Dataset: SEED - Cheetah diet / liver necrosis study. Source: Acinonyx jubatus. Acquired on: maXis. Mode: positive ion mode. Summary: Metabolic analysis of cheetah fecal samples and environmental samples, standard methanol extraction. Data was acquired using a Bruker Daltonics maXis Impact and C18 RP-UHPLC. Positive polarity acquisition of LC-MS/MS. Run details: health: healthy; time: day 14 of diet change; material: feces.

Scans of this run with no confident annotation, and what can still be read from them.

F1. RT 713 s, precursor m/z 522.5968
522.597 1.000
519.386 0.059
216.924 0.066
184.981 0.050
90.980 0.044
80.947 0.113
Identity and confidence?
Ion formula probably C36H76N+.

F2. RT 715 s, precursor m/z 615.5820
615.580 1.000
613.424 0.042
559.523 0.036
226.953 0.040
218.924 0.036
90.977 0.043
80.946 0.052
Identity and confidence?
Reads as inorganic or metal-containing ion.

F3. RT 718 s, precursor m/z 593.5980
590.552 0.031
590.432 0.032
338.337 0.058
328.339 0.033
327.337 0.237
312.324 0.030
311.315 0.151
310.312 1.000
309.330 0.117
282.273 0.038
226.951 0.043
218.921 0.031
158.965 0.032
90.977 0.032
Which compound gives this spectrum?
Ion formula probably C38H77N2O2+. This spectrum alone may not be enough to confirm it.

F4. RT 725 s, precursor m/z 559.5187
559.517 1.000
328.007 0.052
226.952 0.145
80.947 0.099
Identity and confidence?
Reads as inorganic or metal-containing ion. A better scan would help confirm this.

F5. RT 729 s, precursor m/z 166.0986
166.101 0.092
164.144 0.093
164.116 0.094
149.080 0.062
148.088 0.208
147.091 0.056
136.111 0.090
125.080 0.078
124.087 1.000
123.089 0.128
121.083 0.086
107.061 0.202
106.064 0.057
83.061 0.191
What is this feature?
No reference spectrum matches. Formula: undetermined. Mass differences fit H2O to 148.088, C2H2O to 124.087. Fragments with one fitting formula: 107.061 C6H7N2+, 83.061 C4H7N2+.

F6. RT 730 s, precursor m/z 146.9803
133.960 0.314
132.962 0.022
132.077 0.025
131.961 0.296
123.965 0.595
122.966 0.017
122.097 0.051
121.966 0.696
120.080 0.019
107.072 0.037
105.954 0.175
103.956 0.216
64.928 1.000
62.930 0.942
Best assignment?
Reads as inorganic or metal-containing ion.

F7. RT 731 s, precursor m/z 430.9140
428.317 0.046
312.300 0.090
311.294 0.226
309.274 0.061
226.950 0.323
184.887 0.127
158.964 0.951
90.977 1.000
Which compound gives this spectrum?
Likely salt cluster ion: C6H6O12Na7+.

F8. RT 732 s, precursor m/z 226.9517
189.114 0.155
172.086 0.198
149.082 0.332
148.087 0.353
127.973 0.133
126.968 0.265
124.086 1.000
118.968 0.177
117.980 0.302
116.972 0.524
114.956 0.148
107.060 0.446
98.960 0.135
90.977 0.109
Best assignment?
Reads as inorganic or metal-containing ion. A better scan would help confirm this.
